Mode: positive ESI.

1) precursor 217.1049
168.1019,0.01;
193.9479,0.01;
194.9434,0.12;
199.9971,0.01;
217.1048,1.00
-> Likely inorganic or metal-containing ion. This scan alone may not settle the call. Observed at 106 s.

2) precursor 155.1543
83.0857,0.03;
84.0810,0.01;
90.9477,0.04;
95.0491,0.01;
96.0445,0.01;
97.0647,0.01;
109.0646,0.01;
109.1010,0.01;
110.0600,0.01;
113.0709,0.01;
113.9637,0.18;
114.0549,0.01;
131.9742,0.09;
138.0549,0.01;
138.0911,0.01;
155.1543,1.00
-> Fragments with one fitting formula: 84.0810 C5H10N+, 83.0857 C6H11+. Observed at 101 s.

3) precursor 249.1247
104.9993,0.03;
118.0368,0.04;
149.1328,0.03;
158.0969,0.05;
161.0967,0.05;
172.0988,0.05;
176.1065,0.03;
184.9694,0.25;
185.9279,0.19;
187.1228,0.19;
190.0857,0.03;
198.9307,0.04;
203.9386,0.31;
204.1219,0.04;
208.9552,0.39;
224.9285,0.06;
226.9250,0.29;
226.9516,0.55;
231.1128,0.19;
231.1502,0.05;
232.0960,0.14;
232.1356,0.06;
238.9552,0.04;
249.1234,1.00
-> Ion formula probably C13H17N2O3+. This scan alone may not settle the call. Some main peaks are unassigned, so the spectrum may be mixed. Observed at 112 s.

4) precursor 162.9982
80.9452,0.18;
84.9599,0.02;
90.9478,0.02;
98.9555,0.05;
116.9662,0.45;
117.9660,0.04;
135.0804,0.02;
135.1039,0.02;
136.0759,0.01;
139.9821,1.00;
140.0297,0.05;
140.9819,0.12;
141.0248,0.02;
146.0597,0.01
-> Likely inorganic or metal-containing ion. Observed at 117 s.

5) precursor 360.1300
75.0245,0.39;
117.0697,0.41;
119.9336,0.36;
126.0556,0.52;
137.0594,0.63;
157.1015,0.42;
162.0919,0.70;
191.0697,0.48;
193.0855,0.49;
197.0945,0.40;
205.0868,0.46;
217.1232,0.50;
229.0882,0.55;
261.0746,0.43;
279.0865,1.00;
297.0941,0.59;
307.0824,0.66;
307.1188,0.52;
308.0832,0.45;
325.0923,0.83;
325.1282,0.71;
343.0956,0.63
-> Ion formula probably C15H22NO9+. This scan alone may not settle the call. Observed at 116 s.
Peaks: m/z 117.0697 C9H9+ | m/z 137.0594 C8H9O2+ | m/z 157.1015 C12H13+ | m/z 162.0919 C10H12NO+ | m/z 191.0697 C11H11O3+ | m/z 193.0855 C11H13O3+ | m/z 205.0868 C12H13O3+ | m/z 217.1232 C14H17O2+ | m/z 261.0746 C14H13O5+ (CH9NO4 lost) | m/z 279.0865 C14H15O6+ (CH7NO3 lost) | m/z 307.0824 C15H15O7+ (2 H2O + NH3 lost) | m/z 325.0923 C15H17O8+ (H2O + NH3 lost)

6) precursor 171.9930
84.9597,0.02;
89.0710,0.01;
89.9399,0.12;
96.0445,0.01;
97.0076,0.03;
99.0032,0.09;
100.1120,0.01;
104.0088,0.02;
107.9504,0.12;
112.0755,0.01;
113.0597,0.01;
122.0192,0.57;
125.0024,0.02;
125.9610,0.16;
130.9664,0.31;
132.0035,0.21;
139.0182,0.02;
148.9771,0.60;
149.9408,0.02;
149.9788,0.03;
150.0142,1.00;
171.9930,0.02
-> Probably not a sample metabolite as such: iron adduct ion, FeC4H8N2O2+. Observed at 93 s.

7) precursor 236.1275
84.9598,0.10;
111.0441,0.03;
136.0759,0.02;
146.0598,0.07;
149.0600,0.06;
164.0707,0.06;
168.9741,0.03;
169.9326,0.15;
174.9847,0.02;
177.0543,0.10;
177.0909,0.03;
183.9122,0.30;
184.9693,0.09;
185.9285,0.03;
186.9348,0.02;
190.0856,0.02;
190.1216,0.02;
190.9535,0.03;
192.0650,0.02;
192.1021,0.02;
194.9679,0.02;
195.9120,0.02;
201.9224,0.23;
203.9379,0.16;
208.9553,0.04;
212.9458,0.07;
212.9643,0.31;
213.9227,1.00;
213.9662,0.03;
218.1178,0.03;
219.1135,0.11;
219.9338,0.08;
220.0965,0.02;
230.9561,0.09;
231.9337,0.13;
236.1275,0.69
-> Ion formula probably C13H18NO3+. This spectrum alone may not be enough to confirm it. Some main peaks are unassigned, so the spectrum may be mixed. Observed at 109 s.

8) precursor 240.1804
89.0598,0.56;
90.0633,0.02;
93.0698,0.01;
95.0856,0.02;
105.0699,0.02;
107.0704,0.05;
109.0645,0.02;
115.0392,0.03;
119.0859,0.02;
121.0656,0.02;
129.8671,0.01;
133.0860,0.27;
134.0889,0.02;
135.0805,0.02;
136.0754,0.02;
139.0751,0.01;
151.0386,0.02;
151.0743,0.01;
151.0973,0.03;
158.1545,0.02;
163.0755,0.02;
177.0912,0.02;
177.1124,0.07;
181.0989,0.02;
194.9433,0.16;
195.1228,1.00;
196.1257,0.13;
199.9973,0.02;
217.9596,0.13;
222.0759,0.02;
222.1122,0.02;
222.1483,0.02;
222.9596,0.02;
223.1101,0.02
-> Ion C10H26NO5+, likely [M+NH4]+ of C10H22O5; structure open. Observed at 108 s.
Structure candidates for C10H22O5 [M+NH4]+, most likely first: 3,6,9,12-Tetraoxatetradecan-1-ol, CCOCCOCCOCCOCCO 0.48 | none of these 0.52
Peaks: m/z 89.0598 C4H9O2+ | m/z 107.0704 C4H11O3+ | m/z 177.1124 C8H17O4+ (C2H9NO lost) | m/z 195.1228 C8H19O5+ (C2H7N lost)

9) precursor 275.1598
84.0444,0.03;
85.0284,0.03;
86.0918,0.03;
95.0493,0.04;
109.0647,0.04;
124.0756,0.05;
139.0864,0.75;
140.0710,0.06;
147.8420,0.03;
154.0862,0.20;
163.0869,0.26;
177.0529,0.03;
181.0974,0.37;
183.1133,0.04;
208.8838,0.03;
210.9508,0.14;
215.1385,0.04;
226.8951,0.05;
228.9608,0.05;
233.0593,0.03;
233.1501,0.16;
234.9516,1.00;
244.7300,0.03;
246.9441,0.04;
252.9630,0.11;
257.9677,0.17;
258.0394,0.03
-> Ion formula C12H23N2O5+; adduct and structure open. This scan alone may not settle the call. Observed at 112 s.
Peaks: m/z 124.0756 C7H10NO+ | m/z 139.0864 C7H11N2O+ | m/z 140.0710 C7H10NO2+ | m/z 154.0862 C8H12NO2+ | m/z 163.0869 C9H11N2O+ | m/z 181.0974 C9H13N2O2+ (C3H10O3 lost) | m/z 183.1133 C9H15N2O2+ (C3H8O3 lost) | m/z 215.1385 C10H19N2O3+ (C2H4O2 lost) | m/z 233.1501 C10H21N2O4+ (C2H2O lost)

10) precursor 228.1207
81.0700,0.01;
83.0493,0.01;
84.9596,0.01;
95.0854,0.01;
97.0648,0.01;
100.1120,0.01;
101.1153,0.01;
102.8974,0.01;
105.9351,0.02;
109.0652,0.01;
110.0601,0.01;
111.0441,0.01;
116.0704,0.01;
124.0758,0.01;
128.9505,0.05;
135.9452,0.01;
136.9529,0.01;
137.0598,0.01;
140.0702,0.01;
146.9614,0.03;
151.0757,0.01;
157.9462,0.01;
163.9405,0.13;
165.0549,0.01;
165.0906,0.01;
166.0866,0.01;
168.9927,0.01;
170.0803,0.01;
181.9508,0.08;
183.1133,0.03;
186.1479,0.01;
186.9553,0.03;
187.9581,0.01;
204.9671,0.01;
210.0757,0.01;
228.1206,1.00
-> Likely inorganic or metal-containing ion. This scan alone may not settle the call. Observed at 113 s.

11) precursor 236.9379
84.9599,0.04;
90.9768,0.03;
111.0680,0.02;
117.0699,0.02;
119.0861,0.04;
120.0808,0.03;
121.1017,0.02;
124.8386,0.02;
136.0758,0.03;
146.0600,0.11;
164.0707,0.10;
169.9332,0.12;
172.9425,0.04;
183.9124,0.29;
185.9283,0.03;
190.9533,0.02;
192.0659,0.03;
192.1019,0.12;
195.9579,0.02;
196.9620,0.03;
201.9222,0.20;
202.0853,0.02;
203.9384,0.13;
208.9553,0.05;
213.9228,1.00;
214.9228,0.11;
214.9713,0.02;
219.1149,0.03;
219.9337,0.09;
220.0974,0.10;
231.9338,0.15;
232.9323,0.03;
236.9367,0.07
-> Likely inorganic or metal-containing ion. Observed at 103 s.

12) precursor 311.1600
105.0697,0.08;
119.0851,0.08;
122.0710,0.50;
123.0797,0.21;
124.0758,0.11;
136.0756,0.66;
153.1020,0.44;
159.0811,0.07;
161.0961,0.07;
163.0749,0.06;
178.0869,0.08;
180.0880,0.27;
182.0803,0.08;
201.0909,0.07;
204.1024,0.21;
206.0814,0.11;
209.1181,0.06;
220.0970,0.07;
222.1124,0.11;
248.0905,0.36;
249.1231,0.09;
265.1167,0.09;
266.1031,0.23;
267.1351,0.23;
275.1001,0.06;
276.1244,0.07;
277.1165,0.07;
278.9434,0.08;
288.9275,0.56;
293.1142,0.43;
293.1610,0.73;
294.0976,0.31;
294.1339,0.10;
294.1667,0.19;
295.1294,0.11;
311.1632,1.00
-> Mass differences fit NH3 to 294.1339, C2H7N to 266.1031, C3H9NO2 to 220.0970. Fragments with one fitting formula: 119.0851 C9H11+, 105.0697 C8H9+. Observed at 118 s.

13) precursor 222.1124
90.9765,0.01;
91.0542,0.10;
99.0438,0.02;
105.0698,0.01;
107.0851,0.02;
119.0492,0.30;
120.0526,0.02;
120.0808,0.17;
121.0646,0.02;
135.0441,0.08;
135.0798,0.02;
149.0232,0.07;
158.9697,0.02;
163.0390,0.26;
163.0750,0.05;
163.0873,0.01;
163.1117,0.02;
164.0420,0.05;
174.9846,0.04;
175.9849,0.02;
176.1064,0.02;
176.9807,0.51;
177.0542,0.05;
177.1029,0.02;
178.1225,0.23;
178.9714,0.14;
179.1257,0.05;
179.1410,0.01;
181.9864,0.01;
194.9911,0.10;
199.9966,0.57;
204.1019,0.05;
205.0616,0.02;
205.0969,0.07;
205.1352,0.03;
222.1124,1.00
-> Ion formula C12H16NO3+; adduct and structure open. This scan alone may not settle the call. Observed at 118 s.

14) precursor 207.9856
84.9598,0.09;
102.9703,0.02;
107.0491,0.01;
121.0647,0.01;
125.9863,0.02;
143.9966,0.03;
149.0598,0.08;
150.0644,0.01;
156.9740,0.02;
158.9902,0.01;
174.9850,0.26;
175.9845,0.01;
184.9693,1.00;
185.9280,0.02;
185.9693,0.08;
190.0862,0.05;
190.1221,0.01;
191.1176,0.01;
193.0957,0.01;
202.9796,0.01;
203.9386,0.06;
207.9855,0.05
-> Likely inorganic or metal-containing ion. Observed at 115 s.

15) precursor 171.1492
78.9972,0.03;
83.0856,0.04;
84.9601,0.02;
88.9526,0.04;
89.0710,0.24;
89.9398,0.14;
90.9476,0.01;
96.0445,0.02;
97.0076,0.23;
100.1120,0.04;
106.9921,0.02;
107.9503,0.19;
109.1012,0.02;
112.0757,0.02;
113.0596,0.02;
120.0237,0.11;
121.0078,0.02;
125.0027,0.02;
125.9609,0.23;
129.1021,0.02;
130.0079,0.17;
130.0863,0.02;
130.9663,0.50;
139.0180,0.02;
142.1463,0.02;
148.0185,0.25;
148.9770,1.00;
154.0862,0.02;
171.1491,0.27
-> Ion formula probably C9H19N2O+. Some main peaks are unassigned, so the spectrum may be mixed. Observed at 98 s.

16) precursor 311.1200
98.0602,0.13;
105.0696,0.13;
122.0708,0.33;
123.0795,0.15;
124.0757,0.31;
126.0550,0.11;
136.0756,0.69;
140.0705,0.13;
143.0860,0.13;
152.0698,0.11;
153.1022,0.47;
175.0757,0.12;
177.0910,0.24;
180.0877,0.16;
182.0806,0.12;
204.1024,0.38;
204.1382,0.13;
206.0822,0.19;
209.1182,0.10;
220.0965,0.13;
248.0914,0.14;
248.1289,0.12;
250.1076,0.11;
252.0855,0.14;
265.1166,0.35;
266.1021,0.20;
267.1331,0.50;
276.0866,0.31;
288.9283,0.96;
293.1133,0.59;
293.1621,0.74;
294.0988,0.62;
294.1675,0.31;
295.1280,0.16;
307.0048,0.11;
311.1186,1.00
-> Fragments with one fitting formula: 143.0860 C11H11+, 122.0708 C6H8N3+, 105.0696 C8H9+. Observed at 114 s.

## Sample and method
Source given for the study: environmental samples
Mass spectrometer: Q Exactive
Preparation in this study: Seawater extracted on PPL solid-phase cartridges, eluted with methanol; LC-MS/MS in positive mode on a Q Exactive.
Method: positive mode
Material: seawater dissolved organic matter
Extract: PPL solid-phase extraction
Dataset: Marine DOM Hawaii K-Bay Survey
MassIVE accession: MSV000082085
